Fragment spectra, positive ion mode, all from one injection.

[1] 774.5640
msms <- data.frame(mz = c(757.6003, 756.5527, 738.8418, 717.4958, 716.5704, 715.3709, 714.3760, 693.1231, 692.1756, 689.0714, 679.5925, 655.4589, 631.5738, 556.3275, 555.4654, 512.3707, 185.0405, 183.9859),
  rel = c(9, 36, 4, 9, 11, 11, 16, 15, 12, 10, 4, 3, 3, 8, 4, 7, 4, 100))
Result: Ion formula probably C42H81NO9P+. This scan alone may not settle the call. Elutes at 12.9 min.

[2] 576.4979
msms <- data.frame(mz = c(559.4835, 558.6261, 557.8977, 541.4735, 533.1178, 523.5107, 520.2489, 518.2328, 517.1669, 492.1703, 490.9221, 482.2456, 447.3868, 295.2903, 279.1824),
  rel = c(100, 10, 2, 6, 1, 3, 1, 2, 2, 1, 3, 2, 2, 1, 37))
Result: Ion formula C36H66NO4+; adduct and structure open. This scan alone may not settle the call. Some main peaks are unassigned, so the spectrum may be mixed. Elutes at 12.1 min.

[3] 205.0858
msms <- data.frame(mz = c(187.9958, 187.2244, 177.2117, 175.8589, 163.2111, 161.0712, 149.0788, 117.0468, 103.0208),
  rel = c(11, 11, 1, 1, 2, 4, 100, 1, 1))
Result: Ion formula probably C12H13O3+. This scan alone may not settle the call. Some main peaks are unassigned, so the spectrum may be mixed. Elutes at 13.0 min.

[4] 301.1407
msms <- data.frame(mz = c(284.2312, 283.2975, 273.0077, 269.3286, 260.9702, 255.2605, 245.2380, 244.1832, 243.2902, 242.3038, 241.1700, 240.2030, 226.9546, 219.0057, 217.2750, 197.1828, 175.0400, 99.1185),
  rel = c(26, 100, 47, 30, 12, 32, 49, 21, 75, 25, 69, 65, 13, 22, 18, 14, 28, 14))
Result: Ion formula probably C16H22NaO4+. This scan alone may not settle the call. Some main peaks are unassigned, so the spectrum may be mixed. Elutes at 12.5 min.

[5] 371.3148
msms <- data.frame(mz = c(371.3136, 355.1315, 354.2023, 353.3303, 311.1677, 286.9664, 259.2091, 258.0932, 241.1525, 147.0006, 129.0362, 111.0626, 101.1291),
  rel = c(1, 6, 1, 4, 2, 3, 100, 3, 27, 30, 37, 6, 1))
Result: Ion formula C22H43O4+; adduct and structure open. This scan alone may not settle the call. Some main peaks are unassigned, so the spectrum may be mixed. Elutes at 12.1 min.

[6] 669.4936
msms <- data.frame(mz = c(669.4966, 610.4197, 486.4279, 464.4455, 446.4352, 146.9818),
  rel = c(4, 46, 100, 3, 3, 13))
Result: Tentatively the lipid SM 30:1;O2 (C35H71N2O6P, [M+Na]+). (p = 0.54). Elutes at 13.6 min.
Peak formulas, by exact mass: 146.9818 C2H5NaO4P+ | 486.4279 C30H57NNaO2+ | 610.4197 C32H62NNaO6P+ loss of C3H9N | 669.4966 C35H71N2NaO6P+ precursor

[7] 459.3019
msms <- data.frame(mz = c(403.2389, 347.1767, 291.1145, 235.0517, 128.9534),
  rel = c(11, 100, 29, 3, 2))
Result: Ion formula probably C28H44O3P+. Class: Benzene and substituted derivatives. (p = 0.78). Elutes at 13.1 min.
Peak formulas, by exact mass: 291.1145 C16H20O3P+ | 347.1767 C20H28O3P+ | 403.2389 C24H36O3P+ loss of C4H8
Structure candidates for C28H43O3P [M+H]+, most likely first: bis(2,4-ditert-butylphenyl) hydrogen phosphite, CC(C)(C)c1ccc(OP(O)Oc2ccc(C(C)(C)C)cc2C(C)(C)C)c(C(C)(C)C)c1 0.45 | not listed 0.55

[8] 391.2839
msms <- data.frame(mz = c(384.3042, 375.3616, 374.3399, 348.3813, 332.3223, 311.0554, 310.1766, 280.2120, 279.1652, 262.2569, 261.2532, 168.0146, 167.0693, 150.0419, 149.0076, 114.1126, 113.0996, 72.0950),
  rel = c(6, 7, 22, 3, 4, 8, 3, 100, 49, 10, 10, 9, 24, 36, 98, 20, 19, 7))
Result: Ion formula probably C24H39O4+. Some main peaks are unassigned, so the spectrum may be mixed. Elutes at 13.7 min.

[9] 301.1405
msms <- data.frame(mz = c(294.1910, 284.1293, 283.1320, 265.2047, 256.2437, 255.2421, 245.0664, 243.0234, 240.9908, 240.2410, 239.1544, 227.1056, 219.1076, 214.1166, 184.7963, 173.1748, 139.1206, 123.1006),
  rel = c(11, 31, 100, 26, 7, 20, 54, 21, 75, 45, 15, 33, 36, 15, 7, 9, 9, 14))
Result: Ion formula probably C16H22NaO4+. This scan alone may not settle the call. Some main peaks are unassigned, so the spectrum may be mixed. Elutes at 13.7 min.

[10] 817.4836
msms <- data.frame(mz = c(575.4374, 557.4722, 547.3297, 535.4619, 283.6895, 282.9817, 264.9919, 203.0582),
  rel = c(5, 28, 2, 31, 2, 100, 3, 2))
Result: Ion formula probably C40H75NaO13P+. This scan alone may not settle the call. (p = 0.70). Elutes at 13.8 min.
Peak formulas, by exact mass: 282.9817 C5H9NaO10P+

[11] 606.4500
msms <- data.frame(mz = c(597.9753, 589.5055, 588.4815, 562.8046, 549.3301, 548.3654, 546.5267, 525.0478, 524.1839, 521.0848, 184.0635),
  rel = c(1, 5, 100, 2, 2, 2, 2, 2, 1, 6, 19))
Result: Ion formula C32H65NO7P+; adduct and structure open. This scan alone may not settle the call. Elutes at 13.5 min.

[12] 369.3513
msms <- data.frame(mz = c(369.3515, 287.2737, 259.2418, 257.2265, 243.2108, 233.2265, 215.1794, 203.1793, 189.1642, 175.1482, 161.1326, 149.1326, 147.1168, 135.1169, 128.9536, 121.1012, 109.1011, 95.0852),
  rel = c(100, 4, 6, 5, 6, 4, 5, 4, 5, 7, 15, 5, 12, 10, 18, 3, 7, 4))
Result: Tentatively Cholesterol, CC(C)CCCC(C)C1CCC2C3CC=C4CC(O)CCC4(C)C3CCC12C (C27H46O, [M+H-H2O]+). Class: Steroids and steroid derivatives. (p = 0.61). Elutes at 13.4 min.
Peak formulas, by exact mass: 95.0852 C7H11+ | 109.1011 C8H13+ | 121.1012 C9H13+ | 135.1169 C10H15+ | 147.1168 C11H15+ | 149.1326 C11H17+ | 161.1326 C12H17+ | 175.1482 C13H19+ | 189.1642 C14H21+ | 203.1793 C15H23+ | 215.1794 C16H23+ | 233.2265 C17H29+ | 243.2108 C18H27+ | 257.2265 C19H29+ | 259.2418 C19H31+ | 287.2737 C21H35+ loss of C6H10 | 369.3515 C27H45+ precursor
Structure candidates for C27H46O [M+H-H2O]+, most likely first: Cholesterol, CC(C)CCCC(C)C1CCC2C3CC=C4CC(O)CCC4(C)C3CCC12C 0.61 | not listed 0.39

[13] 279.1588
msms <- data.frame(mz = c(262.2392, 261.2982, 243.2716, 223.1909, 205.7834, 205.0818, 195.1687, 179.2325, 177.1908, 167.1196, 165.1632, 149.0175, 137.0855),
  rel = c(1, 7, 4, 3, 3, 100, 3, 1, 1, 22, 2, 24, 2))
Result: Ion formula probably C16H23O4+. This scan alone may not settle the call. Some main peaks are unassigned, so the spectrum may be mixed. Elutes at 11.8 min.

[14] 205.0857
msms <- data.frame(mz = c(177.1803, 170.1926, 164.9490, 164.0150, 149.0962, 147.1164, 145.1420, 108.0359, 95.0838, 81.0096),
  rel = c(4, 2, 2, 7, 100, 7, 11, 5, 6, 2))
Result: Ion formula probably C12H13O3+. (p = 0.78). Elutes at 13.6 min.
Peak formulas, by exact mass: 149.0962 C10H13O+ loss of C2O2
Structure candidates for C12H12O3 [M+H]+, most likely first: 4-ethyl-7-methoxycoumarin, CCc1cc(=O)oc2cc(OC)ccc12 0.38 | not listed 0.62

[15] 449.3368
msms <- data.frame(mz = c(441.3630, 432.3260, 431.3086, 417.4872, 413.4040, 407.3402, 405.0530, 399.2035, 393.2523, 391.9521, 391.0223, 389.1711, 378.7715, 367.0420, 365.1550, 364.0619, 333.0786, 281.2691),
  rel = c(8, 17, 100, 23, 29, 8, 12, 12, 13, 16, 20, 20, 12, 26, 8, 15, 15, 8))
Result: Ion formula probably C26H45N2O4+. This scan alone may not settle the call. Some main peaks are unassigned, so the spectrum may be mixed. Elutes at 13.6 min.

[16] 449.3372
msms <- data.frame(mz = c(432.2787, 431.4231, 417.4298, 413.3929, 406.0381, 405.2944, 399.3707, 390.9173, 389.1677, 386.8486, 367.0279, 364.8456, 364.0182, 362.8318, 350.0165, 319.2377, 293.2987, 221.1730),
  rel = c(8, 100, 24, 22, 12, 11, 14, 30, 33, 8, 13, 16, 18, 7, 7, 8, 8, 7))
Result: Ion formula probably C26H45N2O4+. This scan alone may not settle the call. Some main peaks are unassigned, so the spectrum may be mixed. Elutes at 12.8 min.

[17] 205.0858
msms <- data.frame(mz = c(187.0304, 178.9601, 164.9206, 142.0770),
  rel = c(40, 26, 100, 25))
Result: Reads as inorganic or metal-containing ion. This scan alone may not settle the call. (p = 0.78). Elutes at 12.3 min.

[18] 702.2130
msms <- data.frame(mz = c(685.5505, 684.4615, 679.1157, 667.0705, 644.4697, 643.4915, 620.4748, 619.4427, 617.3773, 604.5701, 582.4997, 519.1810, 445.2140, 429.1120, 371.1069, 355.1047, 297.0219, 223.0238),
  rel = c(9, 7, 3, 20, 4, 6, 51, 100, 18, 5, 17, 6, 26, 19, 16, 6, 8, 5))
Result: Reads as siloxane background ion. This scan alone may not settle the call. (p = 0.93). Elutes at 12.1 min.

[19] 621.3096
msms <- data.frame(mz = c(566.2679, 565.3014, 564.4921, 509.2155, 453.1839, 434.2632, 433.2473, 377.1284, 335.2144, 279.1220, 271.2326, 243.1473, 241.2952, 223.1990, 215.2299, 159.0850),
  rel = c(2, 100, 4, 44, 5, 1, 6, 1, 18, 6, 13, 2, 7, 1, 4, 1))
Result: Ion formula C33H51O7P2+; adduct and structure open. This scan alone may not settle the call. Some main peaks are unassigned, so the spectrum may be mixed. Elutes at 12.4 min.

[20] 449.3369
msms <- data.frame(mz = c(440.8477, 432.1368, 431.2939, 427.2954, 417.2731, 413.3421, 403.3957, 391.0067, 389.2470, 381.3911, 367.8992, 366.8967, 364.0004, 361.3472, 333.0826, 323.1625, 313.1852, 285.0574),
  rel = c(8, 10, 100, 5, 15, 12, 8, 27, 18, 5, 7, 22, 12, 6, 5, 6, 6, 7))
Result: Ion formula probably C26H45N2O4+. This scan alone may not settle the call. Some main peaks are unassigned, so the spectrum may be mixed. Elutes at 12.1 min.

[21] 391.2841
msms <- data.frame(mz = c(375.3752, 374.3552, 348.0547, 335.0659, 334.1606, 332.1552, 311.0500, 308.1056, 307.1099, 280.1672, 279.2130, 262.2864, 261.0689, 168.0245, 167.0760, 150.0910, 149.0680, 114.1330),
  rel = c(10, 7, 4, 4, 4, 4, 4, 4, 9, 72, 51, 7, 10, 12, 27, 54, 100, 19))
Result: Ion formula probably C24H39O4+. This scan alone may not settle the call. Some main peaks are unassigned, so the spectrum may be mixed. Elutes at 13.0 min.

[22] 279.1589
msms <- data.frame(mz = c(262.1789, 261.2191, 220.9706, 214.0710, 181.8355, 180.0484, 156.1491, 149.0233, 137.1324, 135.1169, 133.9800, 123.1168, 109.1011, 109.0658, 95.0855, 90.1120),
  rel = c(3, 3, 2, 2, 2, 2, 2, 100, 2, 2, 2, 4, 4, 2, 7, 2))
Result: Tentatively Dibutyl phthalate, CCCCOC(=O)c1ccccc1C(=O)OCCCC or a related isomer (C16H22O4, [M+H]+). Class: Benzene and substituted derivatives. (p = 0.51). Elutes at 12.6 min.
Peak formulas, by exact mass: 95.0855 C7H11+ | 109.1011 C8H13+ | 149.0233 C8H5O3+
Structure candidates for C16H22O4 [M+H]+, most likely first: Dibutyl phthalate, CCCCOC(=O)c1ccccc1C(=O)OCCCC 0.51 | Diisobutyl phthalate, CC(C)COC(=O)c1ccccc1C(=O)OCC(C)C 0.07 | MEHP, CCCCC(CC)COC(=O)c1ccccc1C(=O)O 0.05 | not listed 0.37

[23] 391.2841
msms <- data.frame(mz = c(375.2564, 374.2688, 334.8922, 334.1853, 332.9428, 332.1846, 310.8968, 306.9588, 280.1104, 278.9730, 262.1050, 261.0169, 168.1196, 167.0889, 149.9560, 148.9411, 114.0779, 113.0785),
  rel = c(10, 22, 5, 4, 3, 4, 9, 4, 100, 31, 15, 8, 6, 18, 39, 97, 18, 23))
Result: Ion formula probably C24H39O4+. This scan alone may not settle the call. Some main peaks are unassigned, so the spectrum may be mixed. Elutes at 12.6 min.

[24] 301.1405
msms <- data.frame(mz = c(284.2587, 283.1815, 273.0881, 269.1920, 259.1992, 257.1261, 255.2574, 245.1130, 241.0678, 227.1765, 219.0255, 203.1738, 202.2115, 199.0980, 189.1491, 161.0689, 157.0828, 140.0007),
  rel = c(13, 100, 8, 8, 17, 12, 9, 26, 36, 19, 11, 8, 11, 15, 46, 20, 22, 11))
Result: Ion formula C16H22NaO4+; adduct and structure open. This ion alone may not settle the call. Some main peaks are unassigned, so the spectrum may be mixed. Elutes at 12.9 min.

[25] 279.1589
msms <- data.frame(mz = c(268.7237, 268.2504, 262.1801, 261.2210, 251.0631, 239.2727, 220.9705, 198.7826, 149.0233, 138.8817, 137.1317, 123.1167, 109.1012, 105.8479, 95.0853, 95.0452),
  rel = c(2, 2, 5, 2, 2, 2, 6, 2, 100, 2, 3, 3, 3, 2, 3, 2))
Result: C16H23O4+; most likely C16H22O4 as [M+H]+. No structure assigned. Class: Benzene and substituted derivatives. (p = 0.94). Elutes at 13.2 min.
Peak formulas, by exact mass: 149.0233 C8H5O3+
Structure candidates for C16H22O4 [M+H]+, most likely first: Dibutyl phthalate, CCCCOC(=O)c1ccccc1C(=O)OCCCC 0.30 | Diisobutyl phthalate, CC(C)COC(=O)c1ccccc1C(=O)OCC(C)C 0.11 | MEHP, CCCCC(CC)COC(=O)c1ccccc1C(=O)O 0.08 | Octyl hydrogen phthalate, CCCCCCCCOC(=O)c1ccccc1C(=O)O 0.05 | not listed 0.46

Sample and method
Organism: Homo sapiens
Instrument: LTQ Velos ETD
Method: LC-MS/MS lipidomics positive mode
Clinical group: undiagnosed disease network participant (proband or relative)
Material: blood plasma
Dataset: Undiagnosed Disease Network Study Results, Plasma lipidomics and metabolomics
